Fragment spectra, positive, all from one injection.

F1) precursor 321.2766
67.0536|0.14(C5H7+) 79.0538|0.19(C6H7+) 81.0691|0.69(C6H9+) 91.0523|0.25(C7H7+) 93.0690|0.37(C7H9+) 95.0476|0.21(C6H7O+) 95.0842|1.00(C7H11+) 105.0687|0.35(C8H9+) 107.0845|0.51(C8H11+) 109.1002|0.74(C8H13+) 113.0590|0.31(C6H9O2+) 117.0695|0.11(C9H9+) 119.0849|0.19(C9H11+) 121.0998|0.50(C9H13+) 123.1155|0.24(C9H15+) 131.0842|0.33(C10H11+) 133.0992|0.37(C10H13+) 135.1154|0.41(C10H15+) 145.0997|0.34(C11H13+) 147.1151|0.29(C11H15+) 149.1305|0.18(C11H17+) 159.1139|0.19 161.1297|0.22 163.1473|0.19(C12H19+) 175.1488|0.13(C13H19+) 187.1466|0.14 285.2575|0.15(C21H33+) 303.2661|0.19(C21H35O+)
Interpretation: A weak lead: FA 21:3, C21H36O2, [M+H]+. Confidence 0.57. Observed at 387 s.

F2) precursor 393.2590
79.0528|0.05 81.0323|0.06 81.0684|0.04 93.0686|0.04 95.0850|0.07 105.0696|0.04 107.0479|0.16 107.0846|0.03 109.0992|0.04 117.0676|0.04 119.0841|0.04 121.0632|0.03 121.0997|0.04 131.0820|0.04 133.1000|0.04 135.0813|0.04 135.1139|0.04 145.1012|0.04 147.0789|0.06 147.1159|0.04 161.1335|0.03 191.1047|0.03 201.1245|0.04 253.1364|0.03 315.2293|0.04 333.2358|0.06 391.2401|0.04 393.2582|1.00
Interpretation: Neutral losses: C2H4O2 to 333.2358. Tentative formulas, best first: C18H37N2O7+ 0.14. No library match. Observed at 361 s.

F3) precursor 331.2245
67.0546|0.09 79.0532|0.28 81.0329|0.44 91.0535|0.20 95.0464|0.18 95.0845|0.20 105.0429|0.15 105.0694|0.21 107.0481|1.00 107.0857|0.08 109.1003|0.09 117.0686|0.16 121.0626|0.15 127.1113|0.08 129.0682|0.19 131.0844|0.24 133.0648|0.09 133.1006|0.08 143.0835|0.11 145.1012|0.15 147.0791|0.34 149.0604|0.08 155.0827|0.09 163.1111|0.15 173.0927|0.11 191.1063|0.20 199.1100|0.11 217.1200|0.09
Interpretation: Low-mass fragments fit 67.0546 C5H7+. Tentative formulas, best first: C19H32NaO3+ 0.21. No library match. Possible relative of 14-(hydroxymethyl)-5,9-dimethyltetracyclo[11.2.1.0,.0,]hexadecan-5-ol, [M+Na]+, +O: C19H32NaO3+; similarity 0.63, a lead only. Observed at 400 s.

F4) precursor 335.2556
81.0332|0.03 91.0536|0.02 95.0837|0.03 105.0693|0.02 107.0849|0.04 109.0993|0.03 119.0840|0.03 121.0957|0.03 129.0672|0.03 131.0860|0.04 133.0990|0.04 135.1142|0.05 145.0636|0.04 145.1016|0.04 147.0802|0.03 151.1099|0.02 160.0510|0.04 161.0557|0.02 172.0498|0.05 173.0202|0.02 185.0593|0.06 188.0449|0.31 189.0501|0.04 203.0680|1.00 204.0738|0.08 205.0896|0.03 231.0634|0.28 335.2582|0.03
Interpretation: Best ion formula, uncertain: C19H36NaO3+. Another ion of the same compound would help confirm this. Some main peaks are unassigned, so the spectrum may be mixed. Observed at 373 s.

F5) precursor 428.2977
81.0332|0.61(C5H5O+) 81.0692|0.41(C6H9+) 93.0686|0.44(C7H9+) 95.0484|0.37(C6H7O+) 95.0861|0.31(C7H11+) 105.0683|0.44(C8H9+) 107.0461|0.61 107.0846|0.33(C8H11+) 119.0834|0.49(C9H11+) 121.0993|0.43(C9H13+) 131.0840|0.75(C10H11+) 133.1002|0.55(C10H13+) 135.1171|0.38(C10H15+) 143.0839|0.36(C11H11+) 145.0988|0.35 147.0793|0.44(C10H11O+) 147.1140|0.56 149.0930|0.31 157.0998|0.63(C12H13+) 173.1306|0.38(C13H17+) 175.1090|0.59 193.1205|0.85(C12H17O2+) 219.1350|0.72(C14H19O2+) 233.1513|0.54(C15H21O2+) 315.2324|0.35(C21H31O2+) 329.2060|0.77 331.2233|0.34(C21H31O3+) 371.2155|1.00
Interpretation: Ion C23H42NO6+, likely [M+NH4]+ of C23H38O6; structure open. A better scan would help confirm this. Confidence 0.88. Observed at 407 s.

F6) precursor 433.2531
95.0833|0.01 131.0838|0.01 133.1009|0.02(C10H13+) 135.0776|0.01(C7H12NaO+) 135.1152|0.01 147.0790|0.01 147.1178|0.01(C11H15+) 149.0971|0.01(C10H13O+) 149.1305|0.01 151.1113|0.01(C10H15O+) 159.1127|0.01 173.1293|0.01 195.1372|0.02 299.2352|0.02 300.2378|0.01 317.2491|0.01(C21H33O2+) 329.2025|0.01 331.2222|0.11 332.2252|0.03 333.2347|0.03 355.2221|0.04 356.2323|0.01 357.2320|0.01 373.2314|0.04(C21H34NaO4+) 374.2378|0.01 375.2455|0.01(C21H36NaO4+) 431.2362|0.03 433.2523|1.00(C23H38NaO6+ precursor)
Interpretation: Ion C23H38NaO6+, likely [M+Na]+ of C23H38O6; structure open. A better scan would help confirm this. Confidence 0.91. Observed at 346 s.

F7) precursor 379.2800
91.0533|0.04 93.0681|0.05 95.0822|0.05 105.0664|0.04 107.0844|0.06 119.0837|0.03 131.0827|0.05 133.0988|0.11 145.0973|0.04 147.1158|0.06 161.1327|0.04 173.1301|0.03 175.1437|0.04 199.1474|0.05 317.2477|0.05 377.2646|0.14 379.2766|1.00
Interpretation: Tentative formulas, best first: C18H39N2O6+ 0.13. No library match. Observed at 388 s.

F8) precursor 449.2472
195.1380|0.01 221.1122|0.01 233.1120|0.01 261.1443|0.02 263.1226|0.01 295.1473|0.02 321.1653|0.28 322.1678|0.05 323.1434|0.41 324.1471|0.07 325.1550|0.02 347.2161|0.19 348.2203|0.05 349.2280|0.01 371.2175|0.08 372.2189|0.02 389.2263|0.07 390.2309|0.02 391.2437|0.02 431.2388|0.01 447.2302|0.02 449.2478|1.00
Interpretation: Neutral losses: C2H4O2 to 389.2263. Tentative formulas, best first: C24H37N2O4S+ 0.35. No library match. Observed at 364 s.

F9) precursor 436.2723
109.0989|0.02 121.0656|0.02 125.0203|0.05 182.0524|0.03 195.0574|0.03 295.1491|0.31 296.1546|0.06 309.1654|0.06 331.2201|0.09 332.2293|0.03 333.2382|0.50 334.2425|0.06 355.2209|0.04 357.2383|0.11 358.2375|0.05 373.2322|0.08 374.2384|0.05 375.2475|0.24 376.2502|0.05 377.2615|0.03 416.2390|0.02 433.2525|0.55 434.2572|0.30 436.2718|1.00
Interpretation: Ion C23H40NaO6+, likely [M+Na]+ of C23H40O6; structure open. What was isolated is the M+1 isotope of that ion. Confidence 0.86. Observed at 401 s.

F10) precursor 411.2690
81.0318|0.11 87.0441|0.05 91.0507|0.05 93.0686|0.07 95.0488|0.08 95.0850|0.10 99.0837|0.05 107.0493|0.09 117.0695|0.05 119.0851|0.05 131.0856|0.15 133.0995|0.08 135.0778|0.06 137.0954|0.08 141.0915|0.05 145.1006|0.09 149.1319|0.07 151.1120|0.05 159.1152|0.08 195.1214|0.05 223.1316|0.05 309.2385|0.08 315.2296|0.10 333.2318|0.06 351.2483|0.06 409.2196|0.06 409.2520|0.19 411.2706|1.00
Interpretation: Neutral losses: C2H4O2 to 351.2483. Low-mass fragments fit 87.0441 C4H7O2+. No confident formula. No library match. Observed at 370 s.

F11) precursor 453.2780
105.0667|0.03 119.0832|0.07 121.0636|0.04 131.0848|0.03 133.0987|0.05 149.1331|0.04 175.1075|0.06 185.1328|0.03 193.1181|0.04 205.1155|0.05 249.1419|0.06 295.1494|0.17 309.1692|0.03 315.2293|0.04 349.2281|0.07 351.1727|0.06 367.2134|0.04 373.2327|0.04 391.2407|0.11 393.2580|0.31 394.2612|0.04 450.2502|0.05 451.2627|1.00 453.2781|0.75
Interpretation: Ion C23H42NaO7+, likely [M+Na]+ of C23H42O7; structure open. Observed at 375 s.

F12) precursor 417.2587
93.0694|0.03 95.0848|0.06 105.0669|0.07 107.0860|0.03(C8H11+) 109.0995|0.03 113.0603|0.05(C6H9O2+) 119.0827|0.05 121.0637|0.04 121.0983|0.04 122.1021|0.02 123.0792|0.03 131.0831|0.04 133.0635|0.84 133.1004|0.06(C10H13+) 134.0665|0.08 135.0721|0.04 135.1153|0.08 145.1001|0.07 147.1149|0.04 195.1379|0.02 285.2547|0.03 303.2618|0.03 315.2281|0.09 321.2780|0.19 322.2792|0.04 357.2402|0.05(C21H34NaO3+) 415.2406|0.03 417.2585|1.00(C23H38NaO5+ precursor)
Interpretation: Ion C23H38NaO5+, likely [M+Na]+ of C23H38O5; structure open. A better scan would help confirm this. Confidence 0.90. Observed at 412 s.

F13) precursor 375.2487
91.0530|0.02 93.0675|0.02 95.0856|0.03(C7H11+) 98.9753|0.02 105.0659|0.02 109.0654|0.02(C7H9O+) 119.0833|0.03 121.1002|0.05 131.0837|0.03 133.0978|0.02 135.1154|0.05 143.0854|0.03(C11H11+) 145.1012|0.02(C11H13+) 147.1144|0.04 149.1286|0.03 157.1031|0.02 159.1136|0.02 161.1330|0.03(C12H17+) 169.1003|0.02 173.1283|0.03 187.1486|0.02(C14H19+) 197.1304|0.02 217.1946|0.05 243.2081|0.04 315.2293|0.16(C19H32NaO2+) 317.2442|0.03 373.2389|0.04 375.2479|1.00(C21H36NaO4+ precursor)
Interpretation: Best ion formula, uncertain: C21H36NaO4+. Another ion of the same compound would help confirm this. Confidence 0.69. Observed at 402 s.

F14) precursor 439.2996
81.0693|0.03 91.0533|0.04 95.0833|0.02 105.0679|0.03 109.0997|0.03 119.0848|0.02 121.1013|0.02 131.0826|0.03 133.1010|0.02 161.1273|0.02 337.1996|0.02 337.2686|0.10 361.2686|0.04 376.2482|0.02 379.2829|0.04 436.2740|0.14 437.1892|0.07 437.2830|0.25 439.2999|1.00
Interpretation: Tentative formulas, best first: C20H43N2O8+ 0.11. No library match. Observed at 412 s.

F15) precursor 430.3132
81.0325|0.22(C5H5O+) 81.0694|0.12(C6H9+) 93.0683|0.13(C7H9+) 95.0479|0.20(C6H7O+) 95.0856|0.22(C7H11+) 107.0480|0.15(C7H7O+) 109.1004|0.21(C8H13+) 119.0851|0.22(C9H11+) 121.0642|0.15(C8H9O+) 121.0993|0.20(C9H13+) 131.0843|0.21(C10H11+) 133.0644|0.14(C9H9O+) 133.0995|0.26(C10H13+) 135.1156|0.23(C10H15+) 145.0998|0.20(C11H13+) 147.0803|0.13(C10H11O+) 147.1161|0.20(C11H15+) 157.0999|0.22(C12H13+) 159.1165|0.22(C12H15+) 175.1089|0.23 193.1202|1.00(C12H17O2+) 194.1253|0.14 203.1417|0.15(C14H19O+) 211.1320|0.92(C12H19O3+) 317.2452|0.65(C21H33O2+) 318.2519|0.13 331.2240|0.24(C21H31O3+) 375.2479|0.27
Interpretation: Best ion formula, uncertain: C23H44NO6+. Another ion of the same compound would help confirm this. Confidence 0.68. Observed at 373 s.

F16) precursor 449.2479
189.0882|0.01 195.0576|0.01 281.1307|0.01 329.2062|0.07(C19H30NaO3+) 330.2092|0.02 347.2163|0.06(C19H32NaO4+) 348.2208|0.01 371.2148|0.04(C21H32NaO4+) 389.2268|0.49(C21H34NaO5+) 390.2297|0.09 391.2373|0.03 447.2294|0.01 447.2740|0.02 449.2476|1.00(C23H38NaO7+ precursor)
Interpretation: Best ion formula, uncertain: C23H38NaO7+. Another ion of the same compound would help confirm this. Confidence 0.69. Observed at 410 s.

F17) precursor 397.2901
81.0343|0.03(C5H5O+) 81.0695|0.03(C6H9+) 91.0522|0.04 93.0702|0.04(C7H9+) 95.0853|0.04(C7H11+) 99.0801|0.03(C6H11O+) 105.0692|0.09(C8H9+) 107.0832|0.05 109.0637|0.03 119.0838|0.04 121.1001|0.06 131.0835|0.07 133.0534|0.03 133.1003|0.05 135.1143|0.08 137.0981|0.03 145.0985|0.05 147.1165|0.06(C11H15+) 149.1318|0.06(C11H17+) 159.1152|0.05 161.1344|0.03 177.1270|0.03(C12H17O+) 183.1196|0.03 187.1510|0.03 295.1842|0.05(C15H28NaO4+) 394.2637|0.04 395.2734|0.36 397.2896|1.00(C21H42NaO5+ precursor)
Interpretation: Ion C21H42NaO5+, likely [M+Na]+ of C21H42O5; structure open. Another ion of the same compound would help confirm this. Confidence 0.87. Observed at 345 s.

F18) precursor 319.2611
79.0535|0.41(C6H7+) 81.0333|0.33(C5H5O+) 81.0691|0.57(C6H9+) 91.0537|0.73(C7H7+) 93.0690|1.00(C7H9+) 95.0483|0.57(C6H7O+) 95.0845|0.49(C7H11+) 105.0439|0.32 105.0690|0.88(C8H9+) 107.0486|0.20(C7H7O+) 107.0835|0.62(C8H11+) 109.1002|0.32(C8H13+) 113.0592|0.63(C6H9O2+) 117.0693|0.29(C9H9+) 119.0840|0.60(C9H11+) 121.0632|0.51(C8H9O+) 121.1003|0.53(C9H13+) 131.0843|0.65(C10H11+) 133.0989|0.52 135.1150|0.22(C10H15+) 143.0837|0.24(C11H11+) 145.0998|0.47(C11H13+) 147.1145|0.45 149.0962|0.19(C10H13O+) 149.1304|0.29(C11H17+) 159.1159|0.29(C12H15+) 161.1309|0.24(C12H17+) 171.1166|0.22(C13H15+)
Interpretation: A weak lead: FA 21:4, C21H34O2, [M+H]+. Confidence 0.54. Observed at 395 s.

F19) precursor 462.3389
81.0322|0.07(C5H5O+) 93.0690|0.04 107.0834|0.04 121.0625|0.07 121.0990|0.05 131.0838|0.07(C10H11+) 133.0997|0.09(C10H13+) 135.0803|0.06(C9H11O+) 135.1150|0.05(C10H15+) 145.0990|0.07(C11H13+) 147.1152|0.05(C11H15+) 149.0938|0.04 157.1008|0.06(C12H13+) 159.1150|0.04 175.1104|0.05(C12H15O+) 193.1204|0.13(C12H17O2+) 195.1362|1.00(C12H19O2+) 196.1392|0.16 199.1471|0.05(C15H19+) 211.1309|0.15(C12H19O3+) 213.1480|0.05(C12H21O3+) 217.1566|0.04 235.1680|0.46(C15H23O2+) 236.1739|0.08 317.2437|0.11(C21H33O2+) 365.2626|0.07 389.2644|0.06 407.2735|0.04
Interpretation: Best ion formula, uncertain: C24H48NO7+. Another ion of the same compound would help confirm this. Confidence 0.71. Observed at 354 s.

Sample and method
Source given for the study: food metagenome
Mass spectrometer: maXis
Sample: method: C18 reverse phase, positive ESI, maXis Impact HD; material: food; extract: ethanol-water
Title: GFOP - Food - Plate1-26;28
Tags: Food, Global FoodOmics, GFOP, Beverage
